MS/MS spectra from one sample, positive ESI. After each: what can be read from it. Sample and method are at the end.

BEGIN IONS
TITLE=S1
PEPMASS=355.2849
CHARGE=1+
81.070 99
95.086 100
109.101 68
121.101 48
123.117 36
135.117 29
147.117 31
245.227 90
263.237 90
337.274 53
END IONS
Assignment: C21H39O4+; most likely C21H38O4 as [M+H]+. No structure assigned. RT 8.9 min.
Annotated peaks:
- 81.070: C6H9+
- 95.086: C7H11+
- 109.101: C8H13+
- 121.101: C9H13+
- 123.117: C9H15+
- 135.117: C10H15+
- 147.117: C11H15+
- 245.227: C18H29+
- 263.237: C18H31O+ (loss of C3H8O3)
- 337.274: C21H37O3+ (loss of H2O)

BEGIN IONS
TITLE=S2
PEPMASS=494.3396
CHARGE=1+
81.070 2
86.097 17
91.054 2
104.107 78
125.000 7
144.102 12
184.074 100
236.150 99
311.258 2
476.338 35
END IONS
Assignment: Fragments with one fitting formula: 144.102 C7H14NO2+, 104.107 C5H14NO+, 86.097 C5H12N+. Possible markers: 104.107 (choline). No formula scored well. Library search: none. RT 8.8 min.

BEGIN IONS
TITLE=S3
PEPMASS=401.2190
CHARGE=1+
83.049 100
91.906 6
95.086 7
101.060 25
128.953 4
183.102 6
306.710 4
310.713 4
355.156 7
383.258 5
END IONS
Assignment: Best ion formula, uncertain: C20H33O8+. This ion alone may not settle the call. RT 8.9 min.
Annotated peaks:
- 83.049: C5H7O+
- 95.086: C7H11+
- 101.060: C5H9O2+
- 183.102: C10H15O3+

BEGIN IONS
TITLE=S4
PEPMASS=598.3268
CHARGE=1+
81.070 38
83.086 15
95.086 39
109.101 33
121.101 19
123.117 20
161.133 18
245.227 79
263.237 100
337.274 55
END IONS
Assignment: A weak lead: SQMG 18:2, C27H48O11S, [M+NH4]+. RT 8.8 min.
Annotated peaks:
- 81.070: C6H9+
- 83.086: C6H11+
- 95.086: C7H11+
- 109.101: C8H13+
- 121.101: C9H13+
- 123.117: C9H15+
- 161.133: C12H17+
- 245.227: C18H29+
- 263.237: C18H31O+
- 337.274: C21H37O3+

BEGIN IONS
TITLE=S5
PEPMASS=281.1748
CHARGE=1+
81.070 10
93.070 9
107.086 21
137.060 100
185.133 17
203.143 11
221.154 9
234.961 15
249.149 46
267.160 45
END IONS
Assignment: C16H25O4+; most likely C16H24O4 as [M+H]+. No structure assigned. RT 9.1 min.
Annotated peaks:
- 81.070: C6H9+
- 93.070: C7H9+
- 107.086: C8H11+
- 137.060: C8H9O2+
- 185.133: C14H17+ (loss of C2H8O4)
- 203.143: C14H19O+ (loss of C2H6O3)
- 221.154: C14H21O2+ (loss of C2H4O2)
- 249.149: C15H21O3+ (loss of CH4O)
- 267.160: C15H23O4+ (loss of CH2)

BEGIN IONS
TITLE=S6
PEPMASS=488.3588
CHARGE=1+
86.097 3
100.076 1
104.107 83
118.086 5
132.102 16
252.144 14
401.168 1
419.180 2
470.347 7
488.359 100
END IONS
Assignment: [M+H]+ of C26H49NO7; a weak lead is CCCCCCC=CCCCCCCCC(=O)OCC(O)COC(OCC[N+](C)(C)C)C(=O)[O-] or something close to it. Likely class: Organonitrogen compounds. RT 9.1 min.
Chance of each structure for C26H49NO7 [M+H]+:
- CCCCCCC=CCCCCCCCC(=O)OCC(O)COC(OCC[N+](C)(C)C)C(=O)[O-], p=0.37
- none of these, p=0.63
Annotated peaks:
- 104.107: C5H14NO+
- 118.086: C5H12NO2+
- 132.102: C6H14NO2+
- 252.144: C10H22NO6+
- 470.347: C26H48NO6+ (loss of H2O)
- 488.359: C26H50NO7+ precursor

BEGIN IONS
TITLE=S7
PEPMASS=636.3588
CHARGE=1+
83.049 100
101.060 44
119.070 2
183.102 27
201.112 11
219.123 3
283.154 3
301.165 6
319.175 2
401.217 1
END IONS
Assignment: C30H54NO13+; most likely C30H50O13 as [M+NH4]+. No structure assigned. RT 9.2 min.
Annotated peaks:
- 83.049: C5H7O+
- 101.060: C5H9O2+
- 183.102: C10H15O3+
- 201.112: C10H17O4+
- 301.165: C15H25O6+

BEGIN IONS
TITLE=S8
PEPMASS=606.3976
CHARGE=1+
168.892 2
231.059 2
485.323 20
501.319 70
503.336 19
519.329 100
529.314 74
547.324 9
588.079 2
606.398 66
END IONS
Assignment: Candidate ion formulas, none certain: C32H57NNaO8+, score 0.28. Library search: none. RT 8.7 min.

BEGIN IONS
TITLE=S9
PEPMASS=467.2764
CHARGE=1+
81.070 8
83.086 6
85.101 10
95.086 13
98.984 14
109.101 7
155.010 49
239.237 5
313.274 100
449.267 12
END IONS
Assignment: Best ion formula, uncertain: C22H44O8P+. RT 9.2 min.
Annotated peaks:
- 81.070: C6H9+
- 83.086: C6H11+
- 85.101: C6H13+
- 95.086: C7H11+
- 98.984: H4O4P+
- 109.101: C8H13+
- 155.010: C3H8O5P+
- 239.237: C16H31O+
- 313.274: C19H37O3+
- 449.267: C22H42O7P+ (loss of H2O)

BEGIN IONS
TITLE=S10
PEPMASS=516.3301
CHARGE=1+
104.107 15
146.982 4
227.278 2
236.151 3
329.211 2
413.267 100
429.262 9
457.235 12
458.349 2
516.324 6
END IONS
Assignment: C28H47NNaO6+; most likely C28H47NO6 as [M+Na]+. No structure assigned. This scan alone may not settle the call. RT 8.8 min.
Chance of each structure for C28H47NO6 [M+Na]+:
- CC(CCC(=O)N(CCO)CCO)C1CCC2C3C(=O)CC4CC(O)CCC4(C)C3CC(O)C12C (in silico), p=0.08
- CCOC(=O)CNC(=O)CCC(C)C1CCC2C3C(O)CC4CC(O)CCC4(C)C3CC(O)C12C, p=0.03
- none of these, p=0.89
Annotated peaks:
- 104.107: C5H14NO+
- 413.267: C24H38NaO4+
- 516.324: C28H47NNaO6+ precursor

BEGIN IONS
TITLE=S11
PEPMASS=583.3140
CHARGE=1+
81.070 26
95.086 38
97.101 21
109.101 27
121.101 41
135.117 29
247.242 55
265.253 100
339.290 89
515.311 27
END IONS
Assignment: A weak lead: SQMG 18:1, C27H50O11S, [M+H]+. RT 9.2 min.
Annotated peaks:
- 81.070: C6H9+
- 95.086: C7H11+
- 97.101: C7H13+
- 109.101: C8H13+
- 121.101: C9H13+
- 135.117: C10H15+
- 247.242: C18H31+
- 265.253: C18H33O+
- 339.290: C21H39O3+

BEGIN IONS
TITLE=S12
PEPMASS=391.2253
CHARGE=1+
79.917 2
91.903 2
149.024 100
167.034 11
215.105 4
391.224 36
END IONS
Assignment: Candidate ion formulas, none certain: C19H36O6P+, score 0.48. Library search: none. RT 8.8 min.

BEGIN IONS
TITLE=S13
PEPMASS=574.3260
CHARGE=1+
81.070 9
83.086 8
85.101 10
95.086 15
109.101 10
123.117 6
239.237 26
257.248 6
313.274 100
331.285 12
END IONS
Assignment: A weak lead: SQMG 16:0, C25H48O11S, [M+NH4]+. RT 9.0 min.
Annotated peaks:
- 81.070: C6H9+
- 83.086: C6H11+
- 85.101: C6H13+
- 95.086: C7H11+
- 109.101: C8H13+
- 123.117: C9H15+
- 239.237: C16H31O+
- 257.248: C16H33O2+
- 313.274: C19H37O3+
- 331.285: C19H39O4+

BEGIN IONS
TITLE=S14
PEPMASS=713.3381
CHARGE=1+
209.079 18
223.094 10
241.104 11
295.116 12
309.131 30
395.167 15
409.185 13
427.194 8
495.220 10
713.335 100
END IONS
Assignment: C33H54NaO15+; most likely C33H54O15 as [M+Na]+. No structure assigned. Likely class: Carboxylic acids and derivatives. This ion alone may not settle the call. RT 9.2 min.
Annotated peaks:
- 209.079: C9H14NaO4+
- 223.094: C10H16NaO4+
- 241.104: C10H18NaO5+
- 295.116: C13H20NaO6+
- 309.131: C14H22NaO6+
- 395.167: C18H28NaO8+
- 427.194: C19H32NaO9+
- 495.220: C23H36NaO10+
- 713.335: C33H54NaO15+ precursor

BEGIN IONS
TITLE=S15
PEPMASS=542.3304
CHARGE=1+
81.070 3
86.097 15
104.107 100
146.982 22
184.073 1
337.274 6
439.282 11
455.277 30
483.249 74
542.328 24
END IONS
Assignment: Fragments with one fitting formula: 104.107 C5H14NO+, 86.097 C5H12N+. Possible markers: 104.107 (choline). No formula scored well. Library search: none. RT 9.0 min.

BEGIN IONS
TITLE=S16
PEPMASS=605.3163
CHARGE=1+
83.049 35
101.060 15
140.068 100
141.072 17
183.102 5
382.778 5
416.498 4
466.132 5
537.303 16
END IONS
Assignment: Composition C29H49O13+; not identified further. This ion alone may not settle the call. Much of the strong signal is not assigned to this ion. RT 8.9 min.

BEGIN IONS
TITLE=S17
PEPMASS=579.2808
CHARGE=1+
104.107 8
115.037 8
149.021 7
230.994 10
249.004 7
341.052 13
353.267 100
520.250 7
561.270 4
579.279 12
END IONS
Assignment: Likely the lipid SQMG 16:0 (C25H48O11S, [M+Na]+). RT 8.9 min.
Annotated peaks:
- 115.037: C3H8NaO3+
- 230.994: C6H8NaO6S+
- 341.052: C9H18NaO10S+
- 353.267: C19H38NaO4+
- 579.279: C25H48NaO11S+ precursor

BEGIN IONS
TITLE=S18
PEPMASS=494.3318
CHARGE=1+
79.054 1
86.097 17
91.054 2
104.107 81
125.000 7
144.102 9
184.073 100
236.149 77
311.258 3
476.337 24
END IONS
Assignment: Fragments with one fitting formula: 144.102 C7H14NO2+, 104.107 C5H14NO+, 86.097 C5H12N+. Possible markers: 104.107 (choline). No formula scored well. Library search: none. RT 8.7 min.

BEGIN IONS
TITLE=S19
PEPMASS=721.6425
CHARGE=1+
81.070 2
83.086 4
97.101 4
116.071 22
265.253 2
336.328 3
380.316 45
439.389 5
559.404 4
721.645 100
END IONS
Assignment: Fragments with one fitting formula: 116.071 C5H10NO2+, 97.101 C7H13+, 83.086 C6H11+, 81.070 C6H9+. No formula scored well. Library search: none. RT 9.2 min.

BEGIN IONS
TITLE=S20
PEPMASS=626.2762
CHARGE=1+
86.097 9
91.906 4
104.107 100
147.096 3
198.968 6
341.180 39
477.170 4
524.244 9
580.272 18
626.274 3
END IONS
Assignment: Neutral losses: CH2O2 to 580.272. Fragments with one fitting formula: 104.107 C5H14NO+, 86.097 C5H12N+. Possible markers: 104.107 (choline). No formula scored well. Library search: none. RT 8.7 min.

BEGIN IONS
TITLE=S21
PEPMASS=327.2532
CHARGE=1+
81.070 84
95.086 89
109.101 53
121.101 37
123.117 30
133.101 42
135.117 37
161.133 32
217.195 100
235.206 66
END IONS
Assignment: A weak lead: MG 16:2, C19H34O4, [M+H]+. RT 8.8 min.
Annotated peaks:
- 81.070: C6H9+
- 95.086: C7H11+
- 109.101: C8H13+
- 121.101: C9H13+
- 123.117: C9H15+
- 133.101: C10H13+
- 135.117: C10H15+
- 161.133: C12H17+
- 217.195: C16H25+
- 235.206: C16H27O+ (loss of C3H8O3)

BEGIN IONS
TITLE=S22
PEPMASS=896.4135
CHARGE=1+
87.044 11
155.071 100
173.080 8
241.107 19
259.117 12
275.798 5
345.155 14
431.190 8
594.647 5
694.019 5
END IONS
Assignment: C40H66NO21+; most likely C40H62O21 as [M+NH4]+. No structure assigned. Likely class: Carboxylic acids and derivatives. RT 8.9 min.
Chance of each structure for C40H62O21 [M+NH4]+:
- CC(O)CC(=O)OC(C)CC(=O)OC(C)CC(=O)OC(C)CC(=O)OC(C)CC(=O)OC(C)CC(=O)OC(C)CC(=O)OC(C)CC(=O)OC(C)CC(=O)OC(C)CC(=O)O, p=0.54
- none of these, p=0.46
Annotated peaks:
- 87.044: C4H7O2+
- 155.071: C8H11O3+
- 241.107: C12H17O5+
- 259.117: C12H19O6+
- 345.155: C16H25O8+
- 431.190: C20H31O10+

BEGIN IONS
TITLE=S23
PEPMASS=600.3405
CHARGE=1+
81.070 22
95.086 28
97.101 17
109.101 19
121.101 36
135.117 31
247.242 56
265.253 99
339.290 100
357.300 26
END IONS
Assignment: A weak lead: SQMG 18:1, C27H50O11S, [M+NH4]+. RT 9.2 min.
Annotated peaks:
- 81.070: C6H9+
- 95.086: C7H11+
- 97.101: C7H13+
- 109.101: C8H13+
- 121.101: C9H13+
- 135.117: C10H15+
- 247.242: C18H31+
- 265.253: C18H33O+
- 339.290: C21H39O3+
- 357.300: C21H41O4+

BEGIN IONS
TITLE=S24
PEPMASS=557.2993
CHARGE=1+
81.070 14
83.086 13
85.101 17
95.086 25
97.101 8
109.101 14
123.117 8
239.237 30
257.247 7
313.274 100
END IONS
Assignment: A weak lead: SQMG 16:0, C25H48O11S, [M+H]+. RT 9.0 min.
Annotated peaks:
- 81.070: C6H9+
- 83.086: C6H11+
- 85.101: C6H13+
- 95.086: C7H11+
- 97.101: C7H13+
- 109.101: C8H13+
- 123.117: C9H15+
- 239.237: C16H31O+
- 257.247: C16H33O2+
- 313.274: C19H37O3+

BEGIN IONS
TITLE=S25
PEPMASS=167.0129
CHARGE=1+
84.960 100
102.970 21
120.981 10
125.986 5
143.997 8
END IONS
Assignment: Likely inorganic or metal-containing ion. RT 8.6 min.

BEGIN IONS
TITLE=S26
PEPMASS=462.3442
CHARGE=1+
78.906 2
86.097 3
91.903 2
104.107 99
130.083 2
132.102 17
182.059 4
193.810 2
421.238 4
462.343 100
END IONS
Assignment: [M+H]+ of C24H47NO7; a weak lead is LDGCC 14:0, CCCCCCCCCCCCCC(=O)OCC(O)COC(OCC[N+](C)(C)C)C(=O)[O-] or something close to it. RT 8.9 min.
Chance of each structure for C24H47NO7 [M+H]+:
- LDGCC 14:0, CCCCCCCCCCCCCC(=O)OCC(O)COC(OCC[N+](C)(C)C)C(=O)[O-], p=0.63
- none of these, p=0.37
Annotated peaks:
- 104.107: C5H14NO+
- 132.102: C6H14NO2+
- 462.343: C24H48NO7+ precursor

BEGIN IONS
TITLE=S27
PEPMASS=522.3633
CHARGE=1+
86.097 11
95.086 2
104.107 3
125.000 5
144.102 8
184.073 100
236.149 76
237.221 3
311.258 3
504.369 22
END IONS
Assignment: Fragments with one fitting formula: 144.102 C7H14NO2+, 86.097 C5H12N+. No formula scored well. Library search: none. RT 9.3 min.

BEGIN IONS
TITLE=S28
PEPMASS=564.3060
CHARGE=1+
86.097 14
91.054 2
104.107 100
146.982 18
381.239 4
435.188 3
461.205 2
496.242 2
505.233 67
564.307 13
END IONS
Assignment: A weak lead: LPC 20:5, C28H48NO7P, [M+Na]+. RT 8.7 min.
Annotated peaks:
- 86.097: C5H12N+
- 104.107: C5H14NO+
- 146.982: C2H5NaO4P+
- 505.233: C25H39NaO7P+ (loss of C3H9N)
- 564.307: C28H48NNaO7P+ precursor

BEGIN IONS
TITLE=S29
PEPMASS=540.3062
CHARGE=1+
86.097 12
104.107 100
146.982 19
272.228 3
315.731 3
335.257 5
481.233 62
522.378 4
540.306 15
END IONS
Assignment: C26H48NNaO7P+; most likely C26H48NO7P as [M+Na]+. No structure assigned. Likely class: Glycerophospholipids. RT 8.6 min.
Annotated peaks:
- 86.097: C5H12N+
- 104.107: C5H14NO+
- 146.982: C2H5NaO4P+
- 481.233: C23H39NaO7P+ (loss of C3H9N)
- 540.306: C26H48NNaO7P+ precursor

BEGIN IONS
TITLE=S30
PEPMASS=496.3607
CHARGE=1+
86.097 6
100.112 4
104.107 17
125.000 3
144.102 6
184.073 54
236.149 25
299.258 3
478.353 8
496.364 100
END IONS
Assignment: Fragments with one fitting formula: 144.102 C7H14NO2+, 104.107 C5H14NO+, 100.112 C6H14N+, 86.097 C5H12N+. Possible markers: 104.107 (choline). Candidate ion formulas, none certain: C26H51NNaO6+, score 0.27. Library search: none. RT 9.1 min.

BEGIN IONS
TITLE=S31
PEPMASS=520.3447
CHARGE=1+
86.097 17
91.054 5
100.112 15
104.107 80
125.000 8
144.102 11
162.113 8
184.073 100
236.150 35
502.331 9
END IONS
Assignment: Fragments with one fitting formula: 162.113 C7H16NO3+, 144.102 C7H14NO2+, 104.107 C5H14NO+, 100.112 C6H14N+, 86.097 C5H12N+. Possible markers: 104.107 (choline). No formula scored well. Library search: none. RT 9.0 min.

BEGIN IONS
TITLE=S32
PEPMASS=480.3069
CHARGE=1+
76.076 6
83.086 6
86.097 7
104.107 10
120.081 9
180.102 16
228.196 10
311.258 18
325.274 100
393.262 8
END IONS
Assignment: A weak lead: LPE 18:1, C23H46NO7P, [M+H]+. RT 9.0 min.
Annotated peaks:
- 76.076: C3H10NO+
- 83.086: C6H11+
- 86.097: C5H12N+
- 104.107: C5H14NO+
- 120.081: C8H10N+
- 180.102: C10H14NO2+
- 228.196: C13H26NO2+
- 311.258: C19H35O3+
- 325.274: C20H37O3+

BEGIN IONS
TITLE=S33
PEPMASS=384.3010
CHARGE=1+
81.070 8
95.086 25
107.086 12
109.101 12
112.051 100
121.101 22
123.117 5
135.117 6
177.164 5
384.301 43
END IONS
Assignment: C24H38N3O+; most likely C24H37N3O as [M+H]+. No structure assigned. RT 9.1 min.
Annotated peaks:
- 81.070: C6H9+
- 95.086: C7H11+
- 107.086: C8H11+
- 109.101: C8H13+
- 112.051: C4H6N3O+
- 121.101: C9H13+
- 123.117: C9H15+
- 135.117: C10H15+
- 177.164: C13H21+
- 384.301: C24H38N3O+ precursor

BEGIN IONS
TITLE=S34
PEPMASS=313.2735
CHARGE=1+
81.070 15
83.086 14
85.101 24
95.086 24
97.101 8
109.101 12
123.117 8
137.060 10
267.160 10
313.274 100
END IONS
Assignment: Likely the lipid MG 16:0 (C19H38O4, [M+H-H2O]+). RT 9.0 min.
Annotated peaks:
- 81.070: C6H9+
- 83.086: C6H11+
- 85.101: C6H13+
- 95.086: C7H11+
- 97.101: C7H13+
- 109.101: C8H13+
- 123.117: C9H15+
- 313.274: C19H37O3+ precursor

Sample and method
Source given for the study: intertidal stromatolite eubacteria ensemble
Mass spectrometer: Q Exactive
Preparation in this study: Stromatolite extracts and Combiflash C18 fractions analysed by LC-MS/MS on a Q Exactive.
Run details: flag: 7; setting: intertidal pool; material: stromatolite
Project: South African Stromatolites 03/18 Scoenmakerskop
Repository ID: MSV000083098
